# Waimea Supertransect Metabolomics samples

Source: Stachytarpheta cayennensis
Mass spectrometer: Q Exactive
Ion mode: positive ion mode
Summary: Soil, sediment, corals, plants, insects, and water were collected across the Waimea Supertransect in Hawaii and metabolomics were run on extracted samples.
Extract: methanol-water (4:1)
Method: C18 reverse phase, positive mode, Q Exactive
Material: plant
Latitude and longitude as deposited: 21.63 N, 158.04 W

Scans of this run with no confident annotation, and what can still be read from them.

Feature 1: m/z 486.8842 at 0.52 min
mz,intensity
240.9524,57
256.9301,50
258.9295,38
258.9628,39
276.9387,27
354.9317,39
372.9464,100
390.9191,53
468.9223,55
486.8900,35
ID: Likely inorganic or metal-containing ion. (p = 0.65)

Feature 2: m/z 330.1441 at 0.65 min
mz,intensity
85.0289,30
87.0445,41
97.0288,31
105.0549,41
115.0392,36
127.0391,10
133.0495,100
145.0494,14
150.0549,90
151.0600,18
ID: Tentative formulas, best first: C17H20N3O4+, score 0.32. Low-mass fragments fit 145.0494 C6H9O4+, 133.0495 C5H9O4+, 127.0391 C6H7O3+, 115.0392 C5H7O3+, 105.0549 C4H9O3+, 97.0288 C5H5O2+, 87.0445 C4H7O2+, 85.0289 C4H5O2+.

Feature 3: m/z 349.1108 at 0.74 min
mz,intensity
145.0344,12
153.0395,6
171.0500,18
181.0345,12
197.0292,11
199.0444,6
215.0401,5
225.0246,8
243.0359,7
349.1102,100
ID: Best ion formula, uncertain: C12H22NaO10+. Another ion of the same compound would help confirm this. (p = 0.52).
Peaks:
349.1102 = precursor
225.0246 = C6H9O9+ (loss of C6H13NaO)
215.0401 = C5H11O9+ (loss of C7H11NaO)
199.0444 = C5H11O8+ (loss of C7H11NaO2)
197.0292 = C5H9O8+ (loss of C7H13NaO2)
181.0345 = C5H9O7+ (loss of C7H13NaO3)
171.0500 = C4H11O7+ (loss of C8H11NaO3)
153.0395 = C4H9O6+ (loss of C8H13NaO4)

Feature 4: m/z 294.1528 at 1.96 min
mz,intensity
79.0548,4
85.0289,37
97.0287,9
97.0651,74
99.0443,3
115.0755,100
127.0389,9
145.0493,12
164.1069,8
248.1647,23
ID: Best ion formula, uncertain: C12H24NO7+. (p = 0.74).
Peaks:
164.1069 = C10H14NO+ (loss of C2H10O6)
145.0493 = C6H9O4+ (loss of C6H15NO3)
127.0389 = C6H7O3+ (loss of C6H17NO4)
115.0755 = C6H11O2+ (loss of C6H13NO5)
97.0651 = C6H9O+ (loss of C6H15NO6)
97.0287 = C5H5O2+ (loss of C7H19NO5)
85.0289 = C4H5O2+
79.0548 = C6H7+

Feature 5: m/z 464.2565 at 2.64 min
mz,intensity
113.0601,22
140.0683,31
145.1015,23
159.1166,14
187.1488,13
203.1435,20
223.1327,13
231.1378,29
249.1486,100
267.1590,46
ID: Low-mass fragments fit 159.1166 C12H15+, 145.1015 C11H13+, 113.0601 C6H9O2+.

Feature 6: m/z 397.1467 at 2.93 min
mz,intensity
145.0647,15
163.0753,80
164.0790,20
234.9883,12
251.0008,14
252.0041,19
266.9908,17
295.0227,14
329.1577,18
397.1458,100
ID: No annotation.

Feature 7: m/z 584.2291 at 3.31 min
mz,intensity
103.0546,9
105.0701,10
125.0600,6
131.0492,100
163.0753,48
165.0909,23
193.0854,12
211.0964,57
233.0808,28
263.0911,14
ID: Tentative formulas, best first: C34H34NO8+, score 0.08. Low-mass fragments fit 125.0600 C7H9O2+, 105.0701 C8H9+, 103.0546 C8H7+.

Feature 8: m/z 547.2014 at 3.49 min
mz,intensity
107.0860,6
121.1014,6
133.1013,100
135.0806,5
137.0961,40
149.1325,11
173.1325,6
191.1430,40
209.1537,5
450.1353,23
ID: Tentative formulas, best first: C37H27N2O3+, score 0.78. The first would be C37H26N2O3 as [M+H]+. Under C37H27N2O3+: fragment formulas: 137.0961 C9H13O+, 135.0806 C9H11O+, 133.1013 C10H13+, 121.1014 C9H13+, 107.0860 C8H11+.

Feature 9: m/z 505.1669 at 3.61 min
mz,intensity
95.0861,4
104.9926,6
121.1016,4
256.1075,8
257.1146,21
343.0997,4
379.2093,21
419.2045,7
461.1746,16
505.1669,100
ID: Best ion formula, uncertain: C20H34KO12+. Another ion of the same compound would help confirm this.

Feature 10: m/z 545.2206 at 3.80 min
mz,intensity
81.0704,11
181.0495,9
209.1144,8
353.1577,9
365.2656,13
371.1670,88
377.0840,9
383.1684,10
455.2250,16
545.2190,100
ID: C23H38NaO13+; most likely C23H38O13 as [M+Na]+. No structure assigned. (p = 0.87).
Peaks:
545.2190 = precursor
455.2250 = C21H36NaO9+ (loss of C2H2O4)
383.1684 = C17H28NaO8+ (loss of C6H10O5)
371.1670 = C16H28NaO8+ (loss of C7H10O5)
353.1577 = C16H26NaO7+ (loss of C7H12O6)
209.1144 = C10H18NaO3+
181.0495 = C9H9O4+
81.0704 = C6H9+

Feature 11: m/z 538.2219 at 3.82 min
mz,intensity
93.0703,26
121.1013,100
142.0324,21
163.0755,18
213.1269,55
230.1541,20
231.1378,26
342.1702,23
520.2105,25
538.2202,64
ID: Best ion formula, uncertain: C25H36N3O8S+. (p = 0.74).
Peaks:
538.2202 = precursor
520.2105 = C25H34N3O7S+ (loss of H2O)
231.1378 = C15H19O2+
230.1541 = C15H20NO+
213.1269 = C15H17O+
163.0755 = C10H11O2+
142.0324 = C6H8NOS+
121.1013 = C9H13+
93.0703 = C7H9+

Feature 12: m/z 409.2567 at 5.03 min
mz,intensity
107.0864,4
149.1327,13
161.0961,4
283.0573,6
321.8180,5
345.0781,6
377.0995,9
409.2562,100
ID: Best ion formula, uncertain: C23H37O6+. This scan alone may not settle the call.

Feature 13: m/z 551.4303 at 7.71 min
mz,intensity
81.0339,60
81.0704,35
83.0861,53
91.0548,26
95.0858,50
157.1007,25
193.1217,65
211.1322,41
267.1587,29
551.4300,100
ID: Best ion formula, uncertain: C33H59O6+.
Peaks:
551.4300 = precursor
267.1587 = C15H23O4+
211.1322 = C12H19O3+
193.1217 = C12H17O2+
157.1007 = C12H13+
95.0858 = C7H11+
91.0548 = C7H7+
83.0861 = C6H11+
81.0704 = C6H9+
81.0339 = C5H5O+

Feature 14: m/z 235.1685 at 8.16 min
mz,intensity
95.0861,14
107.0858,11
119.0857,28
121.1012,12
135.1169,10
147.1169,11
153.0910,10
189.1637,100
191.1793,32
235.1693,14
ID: C15H23O2+; most likely C15H22O2 as [M+H]+. No structure assigned. (p = 0.77).
Peaks:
235.1693 = precursor
191.1793 = C14H23+ (loss of CO2)
189.1637 = C14H21+ (loss of CH2O2)
153.0910 = C9H13O2+ (loss of C6H10)
147.1169 = C11H15+ (loss of C4H8O2)
135.1169 = C10H15+ (loss of C5H8O2)
121.1012 = C9H13+ (loss of C6H10O2)
119.0857 = C9H11+ (loss of C6H12O2)
107.0858 = C8H11+ (loss of C7H12O2)
95.0861 = C7H11+ (loss of C8H12O2)

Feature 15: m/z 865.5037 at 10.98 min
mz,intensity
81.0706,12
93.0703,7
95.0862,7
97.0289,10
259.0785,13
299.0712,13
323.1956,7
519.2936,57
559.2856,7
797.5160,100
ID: Low-mass fragments fit 97.0289 C5H5O2+, 93.0703 C7H9+.

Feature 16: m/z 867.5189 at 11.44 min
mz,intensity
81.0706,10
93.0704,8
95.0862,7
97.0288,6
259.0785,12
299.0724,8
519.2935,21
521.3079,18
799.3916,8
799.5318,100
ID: Low-mass fragments fit 97.0288 C5H5O2+, 93.0704 C7H9+.

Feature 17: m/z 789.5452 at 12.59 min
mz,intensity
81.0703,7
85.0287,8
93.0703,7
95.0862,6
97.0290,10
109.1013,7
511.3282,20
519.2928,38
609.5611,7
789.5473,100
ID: Low-mass fragments fit 109.1013 C8H13+, 97.0290 C5H5O2+, 93.0703 C7H9+, 85.0287 C4H5O2+, 81.0703 C6H9+.
